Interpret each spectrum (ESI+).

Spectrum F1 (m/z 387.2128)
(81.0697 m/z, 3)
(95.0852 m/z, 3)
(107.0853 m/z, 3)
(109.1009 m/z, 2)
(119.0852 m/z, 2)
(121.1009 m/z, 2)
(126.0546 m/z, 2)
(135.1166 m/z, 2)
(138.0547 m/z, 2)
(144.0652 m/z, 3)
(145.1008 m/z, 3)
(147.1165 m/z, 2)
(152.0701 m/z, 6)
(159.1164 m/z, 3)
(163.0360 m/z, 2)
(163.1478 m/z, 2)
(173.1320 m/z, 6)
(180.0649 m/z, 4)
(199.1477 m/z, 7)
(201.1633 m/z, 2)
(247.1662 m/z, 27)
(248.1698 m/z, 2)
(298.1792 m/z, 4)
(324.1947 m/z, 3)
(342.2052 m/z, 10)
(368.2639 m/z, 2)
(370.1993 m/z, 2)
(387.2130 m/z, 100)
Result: Ion C21H32NaO5+, likely [M+Na]+ of C21H32O5; structure open. (p = 0.75). It comes off at 5.3 min.
Peak assignments: m/z 387.2130 C21H32NaO5+ precursor | m/z 247.1662 C14H24NaO2+ | m/z 201.1633 C15H21+ | m/z 199.1477 C15H19+ | m/z 173.1320 C13H17+ | m/z 163.1478 C12H19+ | m/z 163.0360 C7H8NaO3+ | m/z 159.1164 C12H15+ | m/z 147.1165 C11H15+ | m/z 145.1008 C11H13+ | m/z 135.1166 C10H15+ | m/z 119.0852 C9H11+ | m/z 109.1009 C8H13+ | m/z 107.0853 C8H11+ | m/z 95.0852 C7H11+ | m/z 81.0697 C6H9+

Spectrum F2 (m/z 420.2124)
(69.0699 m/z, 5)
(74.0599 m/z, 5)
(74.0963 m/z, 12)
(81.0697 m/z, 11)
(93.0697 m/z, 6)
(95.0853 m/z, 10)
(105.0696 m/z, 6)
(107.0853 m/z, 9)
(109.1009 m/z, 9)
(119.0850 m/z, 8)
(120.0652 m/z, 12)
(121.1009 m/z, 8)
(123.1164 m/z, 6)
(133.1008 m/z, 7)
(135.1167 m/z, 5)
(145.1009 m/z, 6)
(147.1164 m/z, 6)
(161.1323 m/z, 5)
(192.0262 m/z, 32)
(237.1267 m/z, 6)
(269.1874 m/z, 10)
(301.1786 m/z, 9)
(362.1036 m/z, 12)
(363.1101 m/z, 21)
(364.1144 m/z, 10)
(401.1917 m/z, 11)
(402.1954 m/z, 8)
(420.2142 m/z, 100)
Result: Ion C24H31NNaO4+, likely [M+Na]+ of C24H31NO4; structure open. (p = 0.79). It comes off at 5.4 min.
Peak assignments: m/z 420.2142 C24H31NNaO4+ precursor | m/z 301.1786 C19H25O3+ | m/z 269.1874 C17H26NaO+ | m/z 237.1267 C17H17O+ | m/z 192.0262 C7H7NNaO4+ | m/z 161.1323 C12H17+ | m/z 147.1164 C11H15+ | m/z 145.1009 C11H13+ | m/z 135.1167 C10H15+ | m/z 133.1008 C10H13+ | m/z 123.1164 C9H15+ | m/z 120.0652 C4H10NO3+ | m/z 119.0850 C9H11+ | m/z 109.1009 C8H13+ | m/z 107.0853 C8H11+ | m/z 105.0696 C8H9+ | m/z 95.0853 C7H11+ | m/z 93.0697 C7H9+ | m/z 81.0697 C6H9+ | m/z 74.0963 C4H12N+ | m/z 74.0599 C3H8NO+ | m/z 69.0699 C5H9+

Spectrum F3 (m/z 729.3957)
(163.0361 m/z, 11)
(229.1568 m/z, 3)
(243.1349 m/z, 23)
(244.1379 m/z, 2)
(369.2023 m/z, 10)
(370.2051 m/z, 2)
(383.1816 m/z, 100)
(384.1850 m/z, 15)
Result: Ion formula probably C42H58NaO9+. Another ion of the same compound would help confirm this. (p = 0.83). It comes off at 5.4 min.
Peak assignments: m/z 383.1816 C21H28NaO5+ | m/z 369.2023 C21H30NaO4+ | m/z 243.1349 C14H20NaO2+ | m/z 163.0361 C7H8NaO3+

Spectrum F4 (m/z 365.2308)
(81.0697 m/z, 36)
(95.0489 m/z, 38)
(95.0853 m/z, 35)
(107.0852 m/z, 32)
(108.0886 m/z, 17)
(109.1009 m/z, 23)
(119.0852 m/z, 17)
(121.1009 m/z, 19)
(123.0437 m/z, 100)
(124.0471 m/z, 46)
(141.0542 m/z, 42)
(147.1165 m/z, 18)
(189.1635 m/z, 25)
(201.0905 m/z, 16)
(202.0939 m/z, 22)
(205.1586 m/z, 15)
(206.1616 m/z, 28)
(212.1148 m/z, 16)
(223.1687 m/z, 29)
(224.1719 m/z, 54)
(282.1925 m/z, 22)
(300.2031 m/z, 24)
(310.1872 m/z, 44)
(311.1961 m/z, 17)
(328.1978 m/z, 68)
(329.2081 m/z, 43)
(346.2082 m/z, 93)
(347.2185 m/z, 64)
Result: Ion C21H33O5+, likely [M+H]+ of C21H32O5; structure open. It comes off at 5.4 min.

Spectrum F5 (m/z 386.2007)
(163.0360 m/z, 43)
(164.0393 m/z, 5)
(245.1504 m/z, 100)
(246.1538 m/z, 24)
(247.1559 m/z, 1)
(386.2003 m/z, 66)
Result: Ion C21H30NaO5+, likely [M+Na]+ of C21H30O5; structure open. The selected precursor is its M+1 isotope peak. (p = 0.79). It comes off at 5.4 min.

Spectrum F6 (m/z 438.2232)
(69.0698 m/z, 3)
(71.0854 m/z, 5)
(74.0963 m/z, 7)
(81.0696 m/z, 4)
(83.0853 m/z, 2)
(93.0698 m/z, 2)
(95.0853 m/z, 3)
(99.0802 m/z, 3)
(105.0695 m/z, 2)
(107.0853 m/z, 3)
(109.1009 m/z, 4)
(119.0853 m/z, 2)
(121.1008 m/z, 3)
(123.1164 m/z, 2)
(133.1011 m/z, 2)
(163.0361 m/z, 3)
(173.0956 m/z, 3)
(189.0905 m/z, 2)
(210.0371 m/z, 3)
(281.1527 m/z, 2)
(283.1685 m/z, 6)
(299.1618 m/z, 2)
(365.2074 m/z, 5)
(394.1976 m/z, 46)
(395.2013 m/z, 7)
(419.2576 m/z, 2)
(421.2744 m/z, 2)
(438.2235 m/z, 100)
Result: Ion C24H33NNaO5+, likely [M+Na]+ of C24H33NO5; structure open. A better scan would help confirm this. (p = 0.82). It comes off at 5.4 min.
Peak assignments: m/z 438.2235 C24H33NNaO5+ precursor | m/z 394.1976 C22H29NNaO4+ (C2H4O lost) | m/z 365.2074 C22H30NaO3+ (C2H3NO2 lost) | m/z 299.1618 C17H24NaO3+ | m/z 283.1685 C19H23O2+ | m/z 281.1527 C19H21O2+ | m/z 210.0371 C7H9NNaO5+ | m/z 173.0956 C12H13O+ | m/z 163.0361 C7H8NaO3+ | m/z 133.1011 C10H13+ | m/z 123.1164 C9H15+ | m/z 119.0853 C9H11+ | m/z 109.1009 C8H13+ | m/z 107.0853 C8H11+ | m/z 105.0695 C8H9+ | m/z 99.0802 C6H11O+ | m/z 95.0853 C7H11+ | m/z 93.0698 C7H9+ | m/z 81.0696 C6H9+ | m/z 74.0963 C4H12N+ | m/z 71.0854 C5H11+ | m/z 69.0698 C5H9+

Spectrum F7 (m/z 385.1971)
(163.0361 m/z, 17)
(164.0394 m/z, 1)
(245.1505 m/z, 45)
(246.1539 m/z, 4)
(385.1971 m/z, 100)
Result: Ion C21H30NaO5+, likely [M+Na]+ of C21H30O5; structure open. (p = 0.72). It comes off at 5.4 min.
Chance of each structure for C21H30O5 [M+Na]+: Talarolutin A, CC1CC(=O)C2=C(O1)OC1(C)CCC3C(C)(C)C(O)CC(=O)C3(C)C1C2 (0.06) | CC1CC(=O)C2=C(O1)OC1(C)CCC3(O)C(C)(C)CCC(=O)C3(C)C1C2 (0.04) | other (0.90)
Peak assignments: m/z 385.1971 C21H30NaO5+ precursor | m/z 245.1505 C14H22NaO2+ | m/z 163.0361 C7H8NaO3+

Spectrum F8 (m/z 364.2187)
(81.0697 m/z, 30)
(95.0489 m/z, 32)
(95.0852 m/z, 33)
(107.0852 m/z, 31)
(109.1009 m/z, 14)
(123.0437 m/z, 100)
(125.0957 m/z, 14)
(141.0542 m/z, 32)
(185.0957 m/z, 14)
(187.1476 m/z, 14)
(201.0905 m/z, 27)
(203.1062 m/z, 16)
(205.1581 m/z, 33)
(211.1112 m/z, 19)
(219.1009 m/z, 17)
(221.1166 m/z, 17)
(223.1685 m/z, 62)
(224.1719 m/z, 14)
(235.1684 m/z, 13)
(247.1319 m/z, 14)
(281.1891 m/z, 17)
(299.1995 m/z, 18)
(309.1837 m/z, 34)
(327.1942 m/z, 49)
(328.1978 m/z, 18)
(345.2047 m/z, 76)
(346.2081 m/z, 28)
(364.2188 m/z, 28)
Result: Ion C21H31O5+, likely [M+H]+ of C21H30O5; structure open. The selected precursor is its M+1 isotope peak. (p = 0.84). It comes off at 5.4 min.

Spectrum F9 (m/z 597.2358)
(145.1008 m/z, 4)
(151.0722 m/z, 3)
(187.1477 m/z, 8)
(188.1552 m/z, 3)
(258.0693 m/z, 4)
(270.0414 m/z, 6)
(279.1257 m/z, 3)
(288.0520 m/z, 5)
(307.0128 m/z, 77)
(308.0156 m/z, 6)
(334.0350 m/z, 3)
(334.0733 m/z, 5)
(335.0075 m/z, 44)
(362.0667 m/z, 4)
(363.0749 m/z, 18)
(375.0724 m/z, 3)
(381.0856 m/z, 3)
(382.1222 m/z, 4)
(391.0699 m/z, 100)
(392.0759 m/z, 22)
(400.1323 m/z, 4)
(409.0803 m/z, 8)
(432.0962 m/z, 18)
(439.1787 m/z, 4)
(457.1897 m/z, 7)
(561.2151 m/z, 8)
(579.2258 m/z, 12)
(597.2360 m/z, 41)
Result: Mass differences fit H2O to 579.2258. Tentative formulas, best first: C30H37N4O7S+ 0.32. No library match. It comes off at 5.4 min.

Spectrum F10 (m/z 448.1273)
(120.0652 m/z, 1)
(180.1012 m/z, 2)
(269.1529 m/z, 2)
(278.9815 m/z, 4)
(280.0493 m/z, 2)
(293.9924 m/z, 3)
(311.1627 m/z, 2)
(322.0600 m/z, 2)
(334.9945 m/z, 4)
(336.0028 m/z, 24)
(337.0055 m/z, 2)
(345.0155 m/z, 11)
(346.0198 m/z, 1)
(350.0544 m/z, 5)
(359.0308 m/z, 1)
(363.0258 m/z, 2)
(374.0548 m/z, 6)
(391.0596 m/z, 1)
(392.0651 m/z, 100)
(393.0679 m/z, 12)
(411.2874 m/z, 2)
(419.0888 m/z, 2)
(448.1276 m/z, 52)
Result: Reads as metal adduct ion. (p = 0.50). It comes off at 5.4 min.

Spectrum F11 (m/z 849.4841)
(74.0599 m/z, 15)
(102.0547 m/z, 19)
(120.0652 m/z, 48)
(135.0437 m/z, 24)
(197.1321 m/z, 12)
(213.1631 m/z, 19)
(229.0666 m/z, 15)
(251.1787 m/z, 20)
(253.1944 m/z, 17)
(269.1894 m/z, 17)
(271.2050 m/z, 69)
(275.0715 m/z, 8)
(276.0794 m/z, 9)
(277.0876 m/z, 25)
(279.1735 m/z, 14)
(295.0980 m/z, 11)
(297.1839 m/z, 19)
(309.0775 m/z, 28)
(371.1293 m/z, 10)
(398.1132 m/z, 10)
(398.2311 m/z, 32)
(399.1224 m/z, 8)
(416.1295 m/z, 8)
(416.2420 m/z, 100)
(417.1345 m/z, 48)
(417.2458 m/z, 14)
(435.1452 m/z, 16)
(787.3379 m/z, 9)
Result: Fragments with one fitting formula: 120.0652 C4H10NO3+, 102.0547 C4H8NO2+, 74.0599 C3H8NO+. No confident formula. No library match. It comes off at 5.4 min.

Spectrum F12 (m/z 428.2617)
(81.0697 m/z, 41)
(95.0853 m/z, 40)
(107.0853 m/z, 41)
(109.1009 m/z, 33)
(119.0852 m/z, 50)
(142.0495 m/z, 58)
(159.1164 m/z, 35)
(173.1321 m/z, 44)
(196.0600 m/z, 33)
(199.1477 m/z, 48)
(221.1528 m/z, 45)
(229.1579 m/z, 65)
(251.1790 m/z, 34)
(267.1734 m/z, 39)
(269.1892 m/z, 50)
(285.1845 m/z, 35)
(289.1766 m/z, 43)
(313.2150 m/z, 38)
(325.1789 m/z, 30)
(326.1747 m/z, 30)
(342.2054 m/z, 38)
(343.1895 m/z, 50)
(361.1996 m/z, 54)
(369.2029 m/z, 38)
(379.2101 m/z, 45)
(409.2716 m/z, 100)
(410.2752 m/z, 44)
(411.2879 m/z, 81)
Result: Ion formula probably C22H38NO7+. A better scan would help confirm this. (p = 0.75). It comes off at 5.5 min.
Peak assignments: m/z 379.2101 C21H31O6+ (CH7NO lost) | m/z 361.1996 C21H29O5+ (CH9NO2 lost) | m/z 343.1895 C21H27O4+ (CH11NO3 lost) | m/z 342.2054 C21H28NO3+ (CH10O4 lost) | m/z 326.1747 C20H24NO3+ | m/z 325.1789 C21H25O3+ | m/z 313.2150 C21H29O2+ | m/z 285.1845 C19H25O2+ | m/z 269.1892 C19H25O+ | m/z 267.1734 C19H23O+ | m/z 251.1790 C19H23+ | m/z 229.1579 C16H21O+ | m/z 221.1528 C14H21O2+ | m/z 199.1477 C15H19+ | m/z 196.0600 C9H10NO4+ | m/z 173.1321 C13H17+ | m/z 159.1164 C12H15+ | m/z 119.0852 C9H11+ | m/z 109.1009 C8H13+ | m/z 107.0853 C8H11+ | m/z 95.0853 C7H11+ | m/z 81.0697 C6H9+

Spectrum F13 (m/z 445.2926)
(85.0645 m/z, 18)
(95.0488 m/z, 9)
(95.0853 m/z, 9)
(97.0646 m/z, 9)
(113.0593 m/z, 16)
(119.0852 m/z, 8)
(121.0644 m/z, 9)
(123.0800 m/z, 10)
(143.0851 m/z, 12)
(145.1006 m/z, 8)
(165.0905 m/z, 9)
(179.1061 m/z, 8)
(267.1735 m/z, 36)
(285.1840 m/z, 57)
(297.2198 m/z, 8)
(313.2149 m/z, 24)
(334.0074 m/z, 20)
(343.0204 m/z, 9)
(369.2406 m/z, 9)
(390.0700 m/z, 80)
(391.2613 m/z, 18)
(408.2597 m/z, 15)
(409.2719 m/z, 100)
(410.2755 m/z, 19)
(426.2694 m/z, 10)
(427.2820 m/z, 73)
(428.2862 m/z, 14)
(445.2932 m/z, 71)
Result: Ion C27H41O5+, likely [M+H]+ of C27H40O5; structure open. (p = 0.79). It comes off at 5.5 min.
Peak assignments: m/z 445.2932 C27H41O5+ precursor | m/z 427.2820 C27H39O4+ (H2O lost) | m/z 409.2719 C27H37O3+ (2 H2O lost) | m/z 391.2613 C27H35O2+ (3 H2O lost) | m/z 369.2406 C24H33O3+ (C3H8O2 lost) | m/z 313.2149 C21H29O2+ | m/z 297.2198 C21H29O+ | m/z 285.1840 C19H25O2+ | m/z 267.1735 C19H23O+ | m/z 179.1061 C11H15O2+ | m/z 165.0905 C10H13O2+ | m/z 145.1006 C11H13+ | m/z 143.0851 C11H11+ | m/z 123.0800 C8H11O+ | m/z 121.0644 C8H9O+ | m/z 119.0852 C9H11+ | m/z 113.0593 C6H9O2+ | m/z 97.0646 C6H9O+ | m/z 95.0853 C7H11+ | m/z 95.0488 C6H7O+ | m/z 85.0645 C5H9O+

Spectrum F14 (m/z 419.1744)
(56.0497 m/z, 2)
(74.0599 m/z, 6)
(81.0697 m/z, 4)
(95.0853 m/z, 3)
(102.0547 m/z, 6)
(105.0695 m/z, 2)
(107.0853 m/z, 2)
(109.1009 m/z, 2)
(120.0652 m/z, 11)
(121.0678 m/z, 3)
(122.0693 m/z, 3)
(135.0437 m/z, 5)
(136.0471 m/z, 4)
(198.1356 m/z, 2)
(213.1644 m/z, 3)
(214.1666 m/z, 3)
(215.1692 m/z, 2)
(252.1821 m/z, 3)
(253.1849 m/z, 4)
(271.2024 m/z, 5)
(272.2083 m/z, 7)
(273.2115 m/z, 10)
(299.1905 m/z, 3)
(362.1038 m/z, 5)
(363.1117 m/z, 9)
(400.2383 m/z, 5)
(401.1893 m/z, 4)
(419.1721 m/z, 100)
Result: Mass differences fit C4H8 to 363.1117. Fragments with one fitting formula: 120.0652 C4H10NO3+, 109.1009 C8H13+, 107.0853 C8H11+, 105.0695 C8H9+, 102.0547 C4H8NO2+, 95.0853 C7H11+, 81.0697 C6H9+, 74.0599 C3H8NO+, 56.0497 C3H6N+. No confident formula. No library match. It comes off at 5.5 min.

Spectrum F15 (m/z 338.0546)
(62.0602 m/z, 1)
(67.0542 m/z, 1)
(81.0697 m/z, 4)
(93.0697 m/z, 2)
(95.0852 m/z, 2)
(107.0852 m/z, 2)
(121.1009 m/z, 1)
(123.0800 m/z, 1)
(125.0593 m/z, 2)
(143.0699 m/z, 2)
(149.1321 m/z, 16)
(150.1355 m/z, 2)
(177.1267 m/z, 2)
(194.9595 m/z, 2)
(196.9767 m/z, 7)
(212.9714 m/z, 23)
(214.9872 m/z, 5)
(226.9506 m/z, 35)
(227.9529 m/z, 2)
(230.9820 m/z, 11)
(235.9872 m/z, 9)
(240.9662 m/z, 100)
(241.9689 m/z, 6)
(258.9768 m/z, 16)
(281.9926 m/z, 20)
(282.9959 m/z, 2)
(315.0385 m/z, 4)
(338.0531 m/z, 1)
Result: Reads as inorganic or metal-containing ion. (p = 0.80). It comes off at 5.5 min.

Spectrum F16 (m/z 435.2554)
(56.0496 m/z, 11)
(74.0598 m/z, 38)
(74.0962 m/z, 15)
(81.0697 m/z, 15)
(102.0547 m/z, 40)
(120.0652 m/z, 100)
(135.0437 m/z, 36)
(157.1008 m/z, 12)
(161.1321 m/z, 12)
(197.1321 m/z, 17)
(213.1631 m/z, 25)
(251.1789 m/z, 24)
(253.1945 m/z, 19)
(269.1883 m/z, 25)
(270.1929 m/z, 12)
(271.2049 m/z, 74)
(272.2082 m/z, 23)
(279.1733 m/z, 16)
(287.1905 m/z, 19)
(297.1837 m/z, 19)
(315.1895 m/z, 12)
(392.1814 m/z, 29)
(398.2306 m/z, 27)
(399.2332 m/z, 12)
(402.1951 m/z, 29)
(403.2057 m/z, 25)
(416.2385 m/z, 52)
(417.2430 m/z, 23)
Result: Fragments with one fitting formula: 161.1321 C12H17+, 157.1008 C12H13+, 120.0652 C4H10NO3+, 102.0547 C4H8NO2+, 81.0697 C6H9+, 74.0962 C4H12N+, 74.0598 C3H8NO+, 56.0496 C3H6N+. No confident formula. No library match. It comes off at 5.5 min.

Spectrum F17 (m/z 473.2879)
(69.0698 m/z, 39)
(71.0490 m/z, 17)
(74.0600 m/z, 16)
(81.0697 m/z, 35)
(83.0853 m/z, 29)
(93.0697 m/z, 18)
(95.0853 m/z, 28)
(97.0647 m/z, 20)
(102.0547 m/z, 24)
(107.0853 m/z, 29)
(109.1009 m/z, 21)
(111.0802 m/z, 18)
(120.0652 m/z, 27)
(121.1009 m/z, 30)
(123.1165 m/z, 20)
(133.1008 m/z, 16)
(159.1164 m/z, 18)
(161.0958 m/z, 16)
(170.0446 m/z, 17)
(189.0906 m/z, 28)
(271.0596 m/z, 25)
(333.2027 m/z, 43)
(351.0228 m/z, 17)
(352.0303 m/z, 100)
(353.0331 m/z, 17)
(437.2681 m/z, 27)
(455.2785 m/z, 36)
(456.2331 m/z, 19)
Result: Ion formula C28H41O6+; adduct and structure open. A better scan would help confirm this. (p = 0.96). It comes off at 5.5 min.
Peak assignments: m/z 455.2785 C28H39O5+ (H2O lost) | m/z 437.2681 C28H37O4+ (2 H2O lost) | m/z 189.0906 C12H13O2+ | m/z 161.0958 C11H13O+ | m/z 159.1164 C12H15+ | m/z 133.1008 C10H13+ | m/z 123.1165 C9H15+ | m/z 111.0802 C7H11O+ | m/z 109.1009 C8H13+ | m/z 107.0853 C8H11+ | m/z 97.0647 C6H9O+ | m/z 95.0853 C7H11+ | m/z 93.0697 C7H9+ | m/z 83.0853 C6H11+ | m/z 81.0697 C6H9+ | m/z 71.0490 C4H7O+ | m/z 69.0698 C5H9+

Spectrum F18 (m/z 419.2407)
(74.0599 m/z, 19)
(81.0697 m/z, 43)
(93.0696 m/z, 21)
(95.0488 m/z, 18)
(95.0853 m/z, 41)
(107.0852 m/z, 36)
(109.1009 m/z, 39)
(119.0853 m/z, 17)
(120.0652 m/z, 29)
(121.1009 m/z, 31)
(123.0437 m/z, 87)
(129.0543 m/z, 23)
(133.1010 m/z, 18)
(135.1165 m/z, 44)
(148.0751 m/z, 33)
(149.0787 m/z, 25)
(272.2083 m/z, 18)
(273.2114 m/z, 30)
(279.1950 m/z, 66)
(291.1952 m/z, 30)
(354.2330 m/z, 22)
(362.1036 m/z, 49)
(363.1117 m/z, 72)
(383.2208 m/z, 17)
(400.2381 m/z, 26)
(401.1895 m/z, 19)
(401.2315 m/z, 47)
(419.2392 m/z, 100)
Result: Ion formula probably C24H35O6+. A better scan would help confirm this. (p = 0.88). It comes off at 5.5 min.
Chance of each structure: Skeletocutin E, CC1=C(CCCCCCCCCCCCCCC2=C(C)C(=O)OC2=O)C(=O)OC1=O as [M+H]+ (0.19) | Skeletocutin J, CC1=C(CCCCCCCCCCCCCCC=C(CC(=O)O)C(=O)O)C(=O)OC1=O as [M+H-H2O]+ (0.03) | CC(C)C1=CC23CCC4C(C)(C(=O)O)CCCC4(C)C2CC1C(C(=O)O)C3C(=O)O as [M+H]+ (0.03) | other (0.75)
Peak assignments: m/z 419.2392 C24H35O6+ precursor | m/z 401.2315 C24H33O5+ (H2O lost) | m/z 383.2208 C24H31O4+ (2 H2O lost) | m/z 291.1952 C18H27O3+ | m/z 279.1950 C17H27O3+ | m/z 135.1165 C10H15+ | m/z 133.1010 C10H13+ | m/z 129.0543 C6H9O3+ | m/z 123.0437 C7H7O2+ | m/z 119.0853 C9H11+ | m/z 109.1009 C8H13+ | m/z 107.0852 C8H11+ | m/z 95.0853 C7H11+ | m/z 95.0488 C6H7O+ | m/z 93.0696 C7H9+ | m/z 81.0697 C6H9+

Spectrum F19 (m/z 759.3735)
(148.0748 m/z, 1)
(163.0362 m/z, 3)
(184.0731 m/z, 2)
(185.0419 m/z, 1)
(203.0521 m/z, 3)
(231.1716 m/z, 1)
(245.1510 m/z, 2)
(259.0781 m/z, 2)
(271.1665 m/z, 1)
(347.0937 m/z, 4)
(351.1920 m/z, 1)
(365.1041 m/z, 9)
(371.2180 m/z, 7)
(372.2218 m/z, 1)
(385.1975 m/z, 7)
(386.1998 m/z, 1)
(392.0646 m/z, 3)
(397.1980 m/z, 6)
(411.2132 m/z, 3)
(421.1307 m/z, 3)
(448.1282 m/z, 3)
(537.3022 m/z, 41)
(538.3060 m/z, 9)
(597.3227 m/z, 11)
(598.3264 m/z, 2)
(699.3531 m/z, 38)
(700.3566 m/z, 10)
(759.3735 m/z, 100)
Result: Mass differences fit C2H4O2 to 699.3531, C6H10O5 to 597.3227. No confident formula. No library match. It comes off at 5.5 min.

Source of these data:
Source: Alternaria
MS platform: Q Exactive
Method: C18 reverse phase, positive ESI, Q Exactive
Extract: ethyl acetate
Material: fungal culture extract
Time: 3 weeks
Project: Chemical and Genetic Fungal Diversity
Tags: LCMS, ALTERNARIA
